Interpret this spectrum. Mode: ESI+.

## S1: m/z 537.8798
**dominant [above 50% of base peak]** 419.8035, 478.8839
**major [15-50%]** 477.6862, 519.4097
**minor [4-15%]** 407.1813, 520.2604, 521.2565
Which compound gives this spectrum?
Likely inorganic or metal-containing ion. A better scan would help confirm this. Confidence 0.78. RT = 12.1 min

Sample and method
MS platform: LTQ Velos ETD
This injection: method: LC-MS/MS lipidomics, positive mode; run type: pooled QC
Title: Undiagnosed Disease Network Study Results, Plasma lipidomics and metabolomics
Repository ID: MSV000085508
